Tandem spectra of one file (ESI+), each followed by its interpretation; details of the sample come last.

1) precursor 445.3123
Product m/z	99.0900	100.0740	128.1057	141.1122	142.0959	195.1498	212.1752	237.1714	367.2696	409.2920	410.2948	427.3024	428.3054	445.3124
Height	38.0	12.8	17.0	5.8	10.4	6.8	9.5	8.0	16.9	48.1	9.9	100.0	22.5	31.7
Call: Best ion formula, uncertain: C20H41N6O5+. Another ion of the same compound would help confirm this. RT 4.5 min.
Peak formulas, by exact mass: m/z 99.0900 C5H11N2+ | m/z 100.0740 C5H10NO+ | m/z 128.1057 C7H14NO+ | m/z 141.1122 C6H13N4+ | m/z 142.0959 C6H12N3O+ | m/z 237.1714 C12H21N4O+ | m/z 367.2696 C19H35N4O3+ (CH6N2O2 lost) | m/z 409.2920 C20H37N6O3+ (2 H2O lost) | m/z 427.3024 C20H39N6O4+ (H2O lost) | m/z 445.3124 C20H41N6O5+ precursor

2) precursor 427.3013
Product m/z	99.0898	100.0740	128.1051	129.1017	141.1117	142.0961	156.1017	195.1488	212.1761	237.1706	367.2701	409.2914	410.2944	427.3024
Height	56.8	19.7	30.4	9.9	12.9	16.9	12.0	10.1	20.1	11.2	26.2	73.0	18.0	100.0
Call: Likely leupeptin, CC(=O)NC(CC(C)C)C(=O)NC(CC(C)C)C(=O)NC(C=O)CCCNC(=N)N or a close isomer (C20H38N6O4, [M+H]+). Likely class: Carboxylic acids and derivatives. RT 4.6 min.
Structure candidates for C20H38N6O4 [M+H]+, most likely first: leupeptin, CC(=O)NC(CC(C)C)C(=O)NC(CC(C)C)C(=O)NC(C=O)CCCNC(=N)N (0.24) | Acetyl-leucyl-isoleucyl-argininal, CCC(C)C(NC(=O)C(CC(C)C)NC(C)=O)C(=O)NC(C=O)CCCNC(=N)N (0.03) | not listed (0.73)
Peak formulas, by exact mass: m/z 99.0898 C5H11N2+ | m/z 100.0740 C5H10NO+ | m/z 128.1051 C7H14NO+ | m/z 129.1017 C6H13N2O+ | m/z 141.1117 C6H13N4+ | m/z 142.0961 C6H12N3O+ | m/z 156.1017 C8H14NO2+ | m/z 195.1488 C11H19N2O+ | m/z 237.1706 C12H21N4O+ | m/z 367.2701 C19H35N4O3+ (CH4N2O lost) | m/z 409.2914 C20H37N6O3+ (H2O lost) | m/z 427.3024 C20H39N6O4+ precursor

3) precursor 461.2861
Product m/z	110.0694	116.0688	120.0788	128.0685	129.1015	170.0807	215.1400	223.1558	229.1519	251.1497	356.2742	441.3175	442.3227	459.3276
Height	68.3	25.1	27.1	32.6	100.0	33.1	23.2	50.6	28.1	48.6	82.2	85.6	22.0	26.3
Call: By mass alone: 116.0688 C5H10NO2+. RT 4.8 min.

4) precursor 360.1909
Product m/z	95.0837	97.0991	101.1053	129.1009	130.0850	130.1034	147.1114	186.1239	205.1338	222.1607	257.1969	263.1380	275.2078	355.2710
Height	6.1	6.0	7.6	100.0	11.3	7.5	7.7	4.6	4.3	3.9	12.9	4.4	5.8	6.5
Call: Best ion formula, uncertain: C19H26N3O4+. A better scan would help confirm this. RT 5.2 min.
Structure candidates for C19H25N3O4 [M+H]+, most likely first: Pro-Pro-Phe, O=C(O)C(Cc1ccccc1)NC(=O)C1CCCN1C(=O)C1CCCN1 (0.25) | Pro-Phe-Pro, O=C(NC(Cc1ccccc1)C(=O)N1CCCC1C(=O)O)C1CCCN1 (0.06) | Phe-Pro-Pro, NC(Cc1ccccc1)C(=O)N1CCCC1C(=O)N1CCCC1C(=O)O (0.04) | not listed (0.65)
Peak formulas, by exact mass: m/z 95.0837 C7H11+ | m/z 97.0991 C7H13+ | m/z 101.1053 C5H13N2+ | m/z 129.1009 C6H13N2O+ | m/z 130.0850 C6H12NO2+ | m/z 147.1114 C6H15N2O2+ | m/z 205.1338 C12H17N2O+ | m/z 257.1969 C17H25N2+ | m/z 263.1380 C14H19N2O3+ (C5H7NO lost)

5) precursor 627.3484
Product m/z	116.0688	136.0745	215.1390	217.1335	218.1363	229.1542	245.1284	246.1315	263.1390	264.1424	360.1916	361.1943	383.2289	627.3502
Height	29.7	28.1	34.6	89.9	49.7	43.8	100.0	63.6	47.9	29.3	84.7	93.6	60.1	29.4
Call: Tentatively Isoleucine, L-prolyl-phenylalanyl-prolylglycyl-prolyl-, CCC(C)C(NC(=O)C1CCCN1C(=O)CNC(=O)C1CCCN1C(=O)C(Cc1ccccc1)NC(=O)C1CCCN1)C(=O)O or a related isomer (C32H46N6O7, [M+H]+). RT 5.4 min.
Structure candidates for C32H46N6O7 [M+H]+, most likely first: Isoleucine, L-prolyl-phenylalanyl-prolylglycyl-prolyl-, CCC(C)C(NC(=O)C1CCCN1C(=O)CNC(=O)C1CCCN1C(=O)C(Cc1ccccc1)NC(=O)C1CCCN1)C(=O)O (0.26) | not listed (0.74)
Peak formulas, by exact mass: m/z 116.0688 C5H10NO2+ | m/z 136.0745 C8H10NO+ | m/z 217.1335 C13H17N2O+ | m/z 627.3502 C32H47N6O7+ precursor

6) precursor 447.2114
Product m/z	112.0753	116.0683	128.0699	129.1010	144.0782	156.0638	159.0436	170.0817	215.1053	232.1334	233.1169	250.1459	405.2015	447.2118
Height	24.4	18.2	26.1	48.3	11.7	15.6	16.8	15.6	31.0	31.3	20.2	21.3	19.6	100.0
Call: Losses from the precursor: C2H2O to 405.2015. By mass alone: 116.0683 C5H10NO2+. Tentative formulas, best first: C23H31N2O7+ 0.40. RT 6.6 min.

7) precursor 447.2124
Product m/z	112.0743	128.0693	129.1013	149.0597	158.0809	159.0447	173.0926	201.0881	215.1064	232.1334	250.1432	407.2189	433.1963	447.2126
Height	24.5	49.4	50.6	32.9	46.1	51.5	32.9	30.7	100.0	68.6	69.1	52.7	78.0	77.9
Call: Best ion formula, uncertain: C23H31N2O7+. RT 6.6 min.
Peak formulas, by exact mass: m/z 112.0743 C6H10NO+ | m/z 128.0693 C6H10NO2+ | m/z 129.1013 C6H13N2O+ | m/z 149.0597 C9H9O2+ | m/z 158.0809 C7H12NO3+ | m/z 173.0926 C12H13O+ | m/z 201.0881 C13H13O2+ | m/z 215.1064 C14H15O2+ | m/z 232.1334 C14H18NO2+ | m/z 250.1432 C14H20NO3+ | m/z 433.1963 C22H29N2O7+ (CH2 lost) | m/z 447.2126 C23H31N2O7+ precursor

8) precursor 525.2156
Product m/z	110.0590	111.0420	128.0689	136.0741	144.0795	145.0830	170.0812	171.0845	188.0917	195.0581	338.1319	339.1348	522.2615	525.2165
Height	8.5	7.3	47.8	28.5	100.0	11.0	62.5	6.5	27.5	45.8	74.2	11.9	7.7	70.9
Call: Ion C27H33N4O5S+, likely [M+H]+ of C27H32N4O5S; structure open. Likely class: Organooxygen compounds. RT 7.0 min.
Peak formulas, by exact mass: m/z 110.0590 C6H8NO+ | m/z 111.0420 C6H7O2+ | m/z 128.0689 C6H10NO2+ | m/z 136.0741 C8H10NO+ | m/z 144.0795 C10H10N+ | m/z 170.0812 C8H12NO3+ | m/z 188.0917 C8H14NO4+ | m/z 195.0581 C9H11N2OS+ | m/z 525.2165 C27H33N4O5S+ precursor

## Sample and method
Sample origin: Xenorhabdus
Acquired on: impact
Preparation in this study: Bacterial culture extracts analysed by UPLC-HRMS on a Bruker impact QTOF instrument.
Title: Xenorhabdus Photorhabdus GoetheUni
MassIVE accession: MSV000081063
